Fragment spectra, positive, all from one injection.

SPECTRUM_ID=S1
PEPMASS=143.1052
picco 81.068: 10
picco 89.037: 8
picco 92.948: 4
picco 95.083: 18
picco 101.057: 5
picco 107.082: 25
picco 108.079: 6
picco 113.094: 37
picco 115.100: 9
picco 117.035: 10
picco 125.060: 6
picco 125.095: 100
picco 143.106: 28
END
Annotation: Ion C8H15O2+, likely [M+H]+ of C8H14O2; structure open. This scan alone may not settle the call. Eluted at 1.5 min.
Assigned peaks: 143.106 C8H15O2+ precursor | 125.095 C8H13O+ (H2O lost)

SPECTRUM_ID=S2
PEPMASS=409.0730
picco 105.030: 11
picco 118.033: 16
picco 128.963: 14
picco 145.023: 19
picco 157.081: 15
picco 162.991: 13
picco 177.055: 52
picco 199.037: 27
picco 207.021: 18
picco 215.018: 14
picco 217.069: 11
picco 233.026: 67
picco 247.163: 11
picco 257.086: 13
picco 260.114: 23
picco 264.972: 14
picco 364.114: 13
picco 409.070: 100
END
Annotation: Ion formula probably C16H18NaO11+. This scan alone may not settle the call. Eluted at 1.5 min.

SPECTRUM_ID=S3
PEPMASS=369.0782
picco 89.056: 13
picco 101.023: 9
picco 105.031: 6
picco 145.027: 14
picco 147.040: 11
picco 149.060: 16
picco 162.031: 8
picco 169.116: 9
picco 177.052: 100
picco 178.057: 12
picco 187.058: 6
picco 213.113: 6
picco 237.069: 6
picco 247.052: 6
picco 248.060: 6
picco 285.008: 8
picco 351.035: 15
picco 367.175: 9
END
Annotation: Ion formula probably C16H17O10+. This scan alone may not settle the call. Some main peaks are unassigned, so the spectrum may be mixed. Eluted at 1.5 min.

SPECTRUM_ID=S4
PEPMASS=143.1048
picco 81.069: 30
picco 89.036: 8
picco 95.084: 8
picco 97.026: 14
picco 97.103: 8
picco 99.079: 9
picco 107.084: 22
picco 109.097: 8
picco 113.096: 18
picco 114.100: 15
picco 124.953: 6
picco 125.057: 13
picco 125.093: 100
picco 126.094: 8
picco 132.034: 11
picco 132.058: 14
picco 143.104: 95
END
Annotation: Precursor loses H2O to 125.093, 2 H2O to 107.084. Eluted at 1.6 min.

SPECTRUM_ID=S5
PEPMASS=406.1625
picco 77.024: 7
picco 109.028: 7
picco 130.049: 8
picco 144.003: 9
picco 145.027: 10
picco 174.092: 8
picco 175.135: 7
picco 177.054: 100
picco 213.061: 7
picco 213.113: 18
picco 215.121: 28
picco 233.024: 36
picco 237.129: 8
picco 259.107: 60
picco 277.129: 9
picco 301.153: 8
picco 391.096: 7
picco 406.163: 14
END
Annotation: Ion formula probably C24H24NO5+. This scan alone may not settle the call. Eluted at 1.6 min.
Assigned peaks: 406.163 C24H24NO5+ precursor | 237.129 C17H17O+ | 213.113 C11H17O4+ | 177.054 C10H9O3+ | 174.092 C11H12NO+ | 130.049 C5H8NO3+ | 109.028 C6H5O2+ | 77.024 C2H5O3+

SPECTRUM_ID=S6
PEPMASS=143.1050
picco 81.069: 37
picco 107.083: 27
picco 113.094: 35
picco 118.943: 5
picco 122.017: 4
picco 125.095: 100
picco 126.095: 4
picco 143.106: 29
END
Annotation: Precursor loses H2O to 125.095, CH2O to 113.094, 2 H2O to 107.083. Eluted at 1.6 min.

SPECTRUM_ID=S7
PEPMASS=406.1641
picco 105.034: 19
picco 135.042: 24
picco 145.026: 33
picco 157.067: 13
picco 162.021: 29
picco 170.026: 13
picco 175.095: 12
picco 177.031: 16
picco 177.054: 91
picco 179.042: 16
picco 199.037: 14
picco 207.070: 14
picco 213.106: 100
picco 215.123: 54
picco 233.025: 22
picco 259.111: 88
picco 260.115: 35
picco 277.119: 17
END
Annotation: Ion formula probably C24H24NO5+. This scan alone may not settle the call. Some main peaks are unassigned, so the spectrum may be mixed. Eluted at 1.6 min.

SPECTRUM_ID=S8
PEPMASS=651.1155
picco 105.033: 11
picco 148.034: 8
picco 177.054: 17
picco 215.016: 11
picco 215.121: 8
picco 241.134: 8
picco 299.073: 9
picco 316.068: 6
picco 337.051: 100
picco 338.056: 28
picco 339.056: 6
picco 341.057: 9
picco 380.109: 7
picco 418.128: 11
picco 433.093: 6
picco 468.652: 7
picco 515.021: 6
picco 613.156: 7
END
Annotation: Ion formula probably C26H28NaO18+. Eluted at 1.6 min.
Assigned peaks: 215.016 C6H8NaO7+ | 177.054 C10H9O3+ | 105.033 C7H5O+

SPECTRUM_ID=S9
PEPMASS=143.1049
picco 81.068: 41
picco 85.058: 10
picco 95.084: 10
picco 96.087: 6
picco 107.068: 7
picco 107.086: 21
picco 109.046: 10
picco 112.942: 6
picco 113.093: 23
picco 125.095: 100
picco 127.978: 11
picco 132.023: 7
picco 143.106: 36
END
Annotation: Precursor loses CH2O to 113.093. Eluted at 1.6 min.

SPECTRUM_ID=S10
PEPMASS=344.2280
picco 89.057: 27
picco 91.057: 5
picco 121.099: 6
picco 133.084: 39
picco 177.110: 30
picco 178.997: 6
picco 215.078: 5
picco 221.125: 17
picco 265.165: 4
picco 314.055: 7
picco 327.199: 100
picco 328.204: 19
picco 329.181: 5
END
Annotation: Ion formula probably C14H34NO8+. This ion alone may not settle the call. Eluted at 1.6 min.
Assigned peaks: 327.199 C14H31O8+ (NH3 lost) | 177.110 C8H17O4+

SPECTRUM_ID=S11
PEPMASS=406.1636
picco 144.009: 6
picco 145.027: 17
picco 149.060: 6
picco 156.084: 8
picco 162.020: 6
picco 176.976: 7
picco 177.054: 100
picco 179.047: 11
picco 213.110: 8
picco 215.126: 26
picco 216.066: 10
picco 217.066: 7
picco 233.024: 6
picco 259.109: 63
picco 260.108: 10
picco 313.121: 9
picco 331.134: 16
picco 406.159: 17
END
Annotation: Ion formula probably C24H24NO5+. Eluted at 1.6 min.
Assigned peaks: 331.134 C22H19O3+ (C2H5NO2 lost) | 313.121 C22H17O2+ (C2H7NO3 lost) | 260.108 C18H14NO+ | 259.109 C19H15O+ | 217.066 C16H9O+ | 216.066 C12H10NO3+ | 213.110 C11H17O4+ | 177.054 C10H9O3+ | 149.060 C9H9O2+

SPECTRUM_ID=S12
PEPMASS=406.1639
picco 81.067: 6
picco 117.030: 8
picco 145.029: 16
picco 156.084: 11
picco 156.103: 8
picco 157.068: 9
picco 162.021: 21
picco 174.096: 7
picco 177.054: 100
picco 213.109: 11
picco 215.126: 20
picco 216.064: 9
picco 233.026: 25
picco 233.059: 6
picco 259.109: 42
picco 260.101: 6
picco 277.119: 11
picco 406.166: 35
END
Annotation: Ion formula probably C24H24NO5+. This scan alone may not settle the call. Eluted at 1.6 min.
Assigned peaks: 406.166 C24H24NO5+ precursor | 259.109 C19H15O+ | 233.059 C16H9O2+ | 216.064 C12H10NO3+ | 177.054 C10H9O3+ | 145.029 C9H5O2+

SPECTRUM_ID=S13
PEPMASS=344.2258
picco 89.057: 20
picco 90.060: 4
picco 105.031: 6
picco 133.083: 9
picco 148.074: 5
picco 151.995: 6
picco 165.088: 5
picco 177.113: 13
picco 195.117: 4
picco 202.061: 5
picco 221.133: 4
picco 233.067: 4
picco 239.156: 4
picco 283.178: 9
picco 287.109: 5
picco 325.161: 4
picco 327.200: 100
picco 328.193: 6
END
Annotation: [M+NH4]+ of C14H30O8, probably heptaethylene glycol, OCCOCCOCCOCCOCCOCCOCCO. Class: Organooxygen compounds. This scan alone may not settle the call. Eluted at 1.6 min.
Assigned peaks: 328.193 C13H30NO8+ (CH4 lost) | 327.200 C14H31O8+ (NH3 lost)
Structure candidates for C14H30O8 [M+NH4]+, most likely first: heptaethylene glycol, OCCOCCOCCOCCOCCOCCOCCO: 0.89 | not listed: 0.11

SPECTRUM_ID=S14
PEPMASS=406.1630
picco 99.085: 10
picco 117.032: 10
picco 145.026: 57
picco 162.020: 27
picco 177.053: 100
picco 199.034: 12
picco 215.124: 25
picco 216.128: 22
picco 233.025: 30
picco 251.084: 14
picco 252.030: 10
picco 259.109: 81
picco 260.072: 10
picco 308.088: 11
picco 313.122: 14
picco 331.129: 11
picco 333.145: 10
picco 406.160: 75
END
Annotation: Ion formula probably C24H24NO5+. This scan alone may not settle the call. Eluted at 1.6 min.

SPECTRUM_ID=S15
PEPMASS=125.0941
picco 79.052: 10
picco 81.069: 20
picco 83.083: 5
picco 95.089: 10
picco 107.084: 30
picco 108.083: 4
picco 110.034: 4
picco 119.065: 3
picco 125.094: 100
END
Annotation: Precursor loses H2O to 107.084, C2H2O to 83.083, C2H6O to 79.052. Eluted at 1.7 min.

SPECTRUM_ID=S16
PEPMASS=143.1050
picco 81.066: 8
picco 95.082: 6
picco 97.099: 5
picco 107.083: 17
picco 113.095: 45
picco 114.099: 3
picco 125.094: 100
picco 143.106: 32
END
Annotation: Precursor loses H2O to 125.094, CH2O to 113.095, 2 H2O to 107.083. Eluted at 1.7 min.

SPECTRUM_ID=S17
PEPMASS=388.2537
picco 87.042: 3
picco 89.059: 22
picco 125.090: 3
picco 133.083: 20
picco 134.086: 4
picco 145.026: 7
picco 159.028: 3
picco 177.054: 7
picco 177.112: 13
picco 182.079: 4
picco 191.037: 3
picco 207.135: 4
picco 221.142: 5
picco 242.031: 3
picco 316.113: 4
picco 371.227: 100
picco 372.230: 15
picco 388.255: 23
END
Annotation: [M+NH4]+ of C16H34O9, probably Octaethylene glycol, OCCOCCOCCOCCOCCOCCOCCOCCO. Class: Organooxygen compounds. This scan alone may not settle the call. Eluted at 1.8 min.
Assigned peaks: 388.255 C16H38NO9+ precursor | 371.227 C16H35O9+ (NH3 lost) | 177.112 C8H17O4+ | 177.054 C10H9O3+ | 89.059 C4H9O2+
Structure candidates for C16H34O9 [M+NH4]+, most likely first: Octaethylene glycol, OCCOCCOCCOCCOCCOCCOCCOCCO: 0.85 | not listed: 0.15

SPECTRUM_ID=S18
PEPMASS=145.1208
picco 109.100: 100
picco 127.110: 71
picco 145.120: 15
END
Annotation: Ion C8H17O2+, likely [M+H]+ of C8H16O2; structure open. Eluted at 1.9 min.
Assigned peaks: 145.120 C8H17O2+ precursor | 127.110 C8H15O+ (H2O lost) | 109.100 C8H13+ (2 H2O lost)
Structure candidates for C8H16O2 [M+H]+, most likely first: Tetrahydro-2,5-dimethyl-2H-pyranmethanol, CC1CCC(C)(CO)OC1: 0.13 | not listed: 0.87

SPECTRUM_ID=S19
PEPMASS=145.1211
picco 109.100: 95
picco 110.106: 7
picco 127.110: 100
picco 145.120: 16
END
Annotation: Ion C8H17O2+, likely [M+H]+ of C8H16O2; structure open. Eluted at 1.9 min.
Assigned peaks: 127.110 C8H15O+ (H2O lost) | 109.100 C8H13+ (2 H2O lost)
Structure candidates for C8H16O2 [M+H]+, most likely first: Tetrahydro-2,5-dimethyl-2H-pyranmethanol, CC1CCC(C)(CO)OC1: 0.13 | not listed: 0.87

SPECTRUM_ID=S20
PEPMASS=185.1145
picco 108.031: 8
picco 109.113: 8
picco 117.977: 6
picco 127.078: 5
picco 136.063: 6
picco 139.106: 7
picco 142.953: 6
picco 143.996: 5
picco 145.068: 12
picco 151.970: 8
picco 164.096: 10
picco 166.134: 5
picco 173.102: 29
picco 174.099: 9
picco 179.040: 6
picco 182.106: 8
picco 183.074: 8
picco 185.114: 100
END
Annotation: Ion formula probably C8H18NaO3+. This ion alone may not settle the call. Eluted at 1.9 min.

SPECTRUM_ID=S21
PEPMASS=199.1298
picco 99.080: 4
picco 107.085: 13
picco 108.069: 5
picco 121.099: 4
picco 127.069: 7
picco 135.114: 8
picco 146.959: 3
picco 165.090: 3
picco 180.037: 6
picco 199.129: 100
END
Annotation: Precursor loses CH2O2 + H2O to 135.114. Eluted at 1.9 min.

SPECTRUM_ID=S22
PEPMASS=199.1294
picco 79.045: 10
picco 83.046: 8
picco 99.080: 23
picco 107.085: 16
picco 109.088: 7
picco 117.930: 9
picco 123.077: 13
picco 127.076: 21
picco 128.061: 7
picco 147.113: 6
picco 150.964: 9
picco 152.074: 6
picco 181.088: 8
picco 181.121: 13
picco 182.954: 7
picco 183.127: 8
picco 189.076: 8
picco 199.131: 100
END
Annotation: Not annotated. Eluted at 1.9 min.

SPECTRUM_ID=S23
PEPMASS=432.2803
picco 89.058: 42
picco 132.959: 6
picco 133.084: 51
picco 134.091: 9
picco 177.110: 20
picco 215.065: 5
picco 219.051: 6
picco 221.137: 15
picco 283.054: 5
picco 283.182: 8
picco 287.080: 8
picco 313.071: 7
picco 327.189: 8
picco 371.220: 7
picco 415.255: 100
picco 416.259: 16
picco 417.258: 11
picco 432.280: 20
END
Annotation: Ion formula probably C18H42NO10+. This ion alone may not settle the call. Eluted at 1.9 min.

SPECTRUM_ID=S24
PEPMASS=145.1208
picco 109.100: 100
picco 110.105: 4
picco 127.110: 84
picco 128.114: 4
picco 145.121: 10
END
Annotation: Precursor loses H2O to 127.110, 2 H2O to 109.100. Eluted at 2.0 min.

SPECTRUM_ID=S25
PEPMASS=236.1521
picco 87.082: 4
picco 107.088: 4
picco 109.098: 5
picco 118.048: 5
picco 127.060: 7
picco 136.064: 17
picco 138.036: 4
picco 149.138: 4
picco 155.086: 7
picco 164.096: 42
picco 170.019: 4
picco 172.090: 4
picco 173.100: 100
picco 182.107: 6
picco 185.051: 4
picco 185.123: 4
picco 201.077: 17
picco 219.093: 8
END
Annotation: No annotation. Eluted at 2.0 min.

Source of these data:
Organism: Citrus sinensis
Mass spectrometer: maXis 4G
Preparation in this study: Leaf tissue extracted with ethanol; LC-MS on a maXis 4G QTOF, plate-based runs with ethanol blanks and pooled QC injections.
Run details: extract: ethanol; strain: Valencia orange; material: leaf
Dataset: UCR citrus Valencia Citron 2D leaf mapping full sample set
